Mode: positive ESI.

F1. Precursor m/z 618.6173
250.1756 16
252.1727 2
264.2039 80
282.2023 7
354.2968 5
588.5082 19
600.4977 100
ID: Ion formula C41H80NO2+; adduct and structure open. This scan alone may not settle the call. Some main peaks are unassigned, so the spectrum may be mixed. Observed at 25.0 min.

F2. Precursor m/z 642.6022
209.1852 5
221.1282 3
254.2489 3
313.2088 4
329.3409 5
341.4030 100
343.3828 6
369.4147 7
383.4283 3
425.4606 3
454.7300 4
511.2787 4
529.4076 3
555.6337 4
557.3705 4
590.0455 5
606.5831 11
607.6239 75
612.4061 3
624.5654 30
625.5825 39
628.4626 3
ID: Tentative composition C39H80NO5+. Observed at 25.0 min.

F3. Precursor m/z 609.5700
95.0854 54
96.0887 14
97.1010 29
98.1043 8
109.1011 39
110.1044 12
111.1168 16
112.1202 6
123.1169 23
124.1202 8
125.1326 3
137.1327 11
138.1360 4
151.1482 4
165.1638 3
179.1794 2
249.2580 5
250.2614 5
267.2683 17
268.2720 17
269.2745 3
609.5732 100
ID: Fragments with one fitting formula: 151.1482 C11H19+, 137.1327 C10H17+, 125.1326 C9H17+, 123.1169 C9H15+, 111.1168 C8H15+, 109.1011 C8H13+, 97.1010 C7H13+, 95.0854 C7H11+. Tentative formulas, best first: C41H73N2O+ (63% of fragment height). Observed at 25.0 min.

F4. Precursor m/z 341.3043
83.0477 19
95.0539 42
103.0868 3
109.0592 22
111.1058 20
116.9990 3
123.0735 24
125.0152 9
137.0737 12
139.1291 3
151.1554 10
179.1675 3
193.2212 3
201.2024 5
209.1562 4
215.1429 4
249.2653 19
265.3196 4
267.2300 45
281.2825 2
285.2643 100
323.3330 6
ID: Ion formula C21H41O3+; adduct and structure open. This scan alone may not settle the call. Some main peaks are unassigned, so the spectrum may be mixed. Observed at 25.0 min.

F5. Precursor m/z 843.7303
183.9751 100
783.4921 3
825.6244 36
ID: Tentative composition C49H100N2O6P+. This scan alone may not settle the call. Observed at 25.0 min.

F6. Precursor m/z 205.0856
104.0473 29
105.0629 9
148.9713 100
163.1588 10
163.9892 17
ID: Tentative composition C12H13O3+. Some main peaks are unassigned, so the spectrum may be mixed. Observed at 25.1 min.

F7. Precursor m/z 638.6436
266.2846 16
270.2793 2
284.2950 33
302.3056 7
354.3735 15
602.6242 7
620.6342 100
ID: Probably Cer 41:0;O2, C41H83NO3, as [M+H]+. Observed at 25.1 min.
Assigned peaks: m/z 620.6342 C41H82NO2+ loss of H2O | m/z 602.6242 C41H80NO+ loss of 2 H2O | m/z 354.3735 C23H48NO+ | m/z 302.3056 C18H40NO2+ | m/z 284.2950 C18H38NO+ | m/z 266.2846 C18H36N+

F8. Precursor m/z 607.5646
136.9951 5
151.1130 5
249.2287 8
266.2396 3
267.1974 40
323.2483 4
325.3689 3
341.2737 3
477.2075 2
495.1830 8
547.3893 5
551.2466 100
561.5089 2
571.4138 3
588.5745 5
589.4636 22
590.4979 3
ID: Tentative composition C39H75O4+. This scan alone may not settle the call. Some main peaks are unassigned, so the spectrum may be mixed. Observed at 25.2 min.

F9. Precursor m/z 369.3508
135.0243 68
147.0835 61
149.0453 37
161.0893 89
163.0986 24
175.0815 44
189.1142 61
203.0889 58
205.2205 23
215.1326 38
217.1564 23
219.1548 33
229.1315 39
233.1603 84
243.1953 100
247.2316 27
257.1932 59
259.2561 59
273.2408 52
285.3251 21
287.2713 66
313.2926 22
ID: Ion formula C27H45+; adduct and structure open. This scan alone may not settle the call. Some main peaks are unassigned, so the spectrum may be mixed. Observed at 25.2 min.

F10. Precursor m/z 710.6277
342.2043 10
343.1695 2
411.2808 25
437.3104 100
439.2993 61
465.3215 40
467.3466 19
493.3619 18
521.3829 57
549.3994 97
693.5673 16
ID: Ion formula C43H84NO6+; adduct and structure open. This scan alone may not settle the call. Some main peaks are unassigned, so the spectrum may be mixed. Observed at 25.2 min.

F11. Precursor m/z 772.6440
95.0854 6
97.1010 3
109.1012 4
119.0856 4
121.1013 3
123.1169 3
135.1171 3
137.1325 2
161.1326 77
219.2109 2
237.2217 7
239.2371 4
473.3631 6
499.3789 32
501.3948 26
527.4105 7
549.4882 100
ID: Tentative composition C48H86NO6+. Observed at 25.3 min.
Assigned peaks: m/z 549.4882 C35H65O4+ | m/z 527.4105 C34H55O4+ | m/z 501.3948 C32H53O4+ | m/z 499.3789 C32H51O4+ | m/z 473.3631 C30H49O4+ | m/z 239.2371 C16H31O+ | m/z 237.2217 C16H29O+ | m/z 161.1326 C12H17+ | m/z 109.1012 C8H13+ | m/z 95.0854 C7H11+

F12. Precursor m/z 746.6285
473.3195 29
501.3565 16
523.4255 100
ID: Ion formula C46H84NO6+; adduct and structure open. This scan alone may not settle the call. Observed at 25.3 min.

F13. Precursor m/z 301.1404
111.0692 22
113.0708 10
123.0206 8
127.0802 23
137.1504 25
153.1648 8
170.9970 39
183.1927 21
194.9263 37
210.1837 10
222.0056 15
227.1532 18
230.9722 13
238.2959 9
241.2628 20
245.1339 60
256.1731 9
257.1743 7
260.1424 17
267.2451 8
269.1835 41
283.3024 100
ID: Ion formula C16H22NaO4+; adduct and structure open. Another ion of the same compound would help confirm this. Observed at 25.3 min.

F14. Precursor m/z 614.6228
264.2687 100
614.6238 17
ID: Probably Cer 42:1;O2, C42H83NO3, as [M+H-2H2O]+. Observed at 25.3 min.
Assigned peaks: m/z 614.6238 precursor | m/z 264.2687 C18H34N+

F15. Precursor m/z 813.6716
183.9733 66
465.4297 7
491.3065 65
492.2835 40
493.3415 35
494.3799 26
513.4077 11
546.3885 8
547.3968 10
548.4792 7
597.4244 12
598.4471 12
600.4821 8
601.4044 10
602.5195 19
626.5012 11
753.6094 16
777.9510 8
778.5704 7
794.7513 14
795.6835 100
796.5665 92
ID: Tentative composition C50H89N2O6+. Another ion of the same compound would help confirm this. Some main peaks are unassigned, so the spectrum may be mixed. Observed at 25.3 min.

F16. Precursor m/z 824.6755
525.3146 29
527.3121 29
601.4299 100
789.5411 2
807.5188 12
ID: Ion formula C52H90NO6+; adduct and structure open. This scan alone may not settle the call. Observed at 25.5 min.

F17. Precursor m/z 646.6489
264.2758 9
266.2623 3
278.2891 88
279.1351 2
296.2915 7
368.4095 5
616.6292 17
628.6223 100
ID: Ion formula C43H84NO2+; adduct and structure open. This scan alone may not settle the call. Some main peaks are unassigned, so the spectrum may be mixed. Observed at 25.5 min.

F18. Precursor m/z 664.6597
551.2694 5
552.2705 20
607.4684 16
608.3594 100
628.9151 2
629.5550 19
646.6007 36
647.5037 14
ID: Ion formula C43H86NO3+; adduct and structure open. This scan alone may not settle the call. Some main peaks are unassigned, so the spectrum may be mixed. Observed at 25.5 min.

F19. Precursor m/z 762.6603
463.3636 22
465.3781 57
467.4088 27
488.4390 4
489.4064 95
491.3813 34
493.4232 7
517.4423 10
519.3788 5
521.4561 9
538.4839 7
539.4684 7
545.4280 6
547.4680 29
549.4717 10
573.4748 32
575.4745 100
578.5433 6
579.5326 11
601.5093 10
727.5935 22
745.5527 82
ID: Tentative composition C47H88NO6+. Observed at 25.5 min.

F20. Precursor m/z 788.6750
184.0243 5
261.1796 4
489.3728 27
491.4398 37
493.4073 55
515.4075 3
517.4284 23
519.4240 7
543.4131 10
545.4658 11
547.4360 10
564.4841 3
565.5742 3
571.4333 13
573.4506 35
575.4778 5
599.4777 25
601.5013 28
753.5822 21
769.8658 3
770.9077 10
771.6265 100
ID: Tentative composition C49H90NO6+. Some main peaks are unassigned, so the spectrum may be mixed. Observed at 25.6 min.

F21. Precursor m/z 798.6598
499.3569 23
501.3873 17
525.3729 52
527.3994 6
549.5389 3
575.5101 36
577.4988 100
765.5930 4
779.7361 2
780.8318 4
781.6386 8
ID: Tentative composition C50H88NO6+. Observed at 25.7 min.
Assigned peaks: m/z 577.4988 C40H65O2+

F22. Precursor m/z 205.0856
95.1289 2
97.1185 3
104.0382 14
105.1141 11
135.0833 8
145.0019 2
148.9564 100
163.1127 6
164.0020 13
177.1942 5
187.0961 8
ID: Ion formula C12H13O3+; adduct and structure open. This scan alone may not settle the call. Some main peaks are unassigned, so the spectrum may be mixed. Observed at 25.7 min.

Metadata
Sample origin: Homo sapiens
Instrument: LTQ Velos ETD
Method: LC-MS/MS lipidomics, positive mode
Clinical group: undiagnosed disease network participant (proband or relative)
Material: blood plasma
Title: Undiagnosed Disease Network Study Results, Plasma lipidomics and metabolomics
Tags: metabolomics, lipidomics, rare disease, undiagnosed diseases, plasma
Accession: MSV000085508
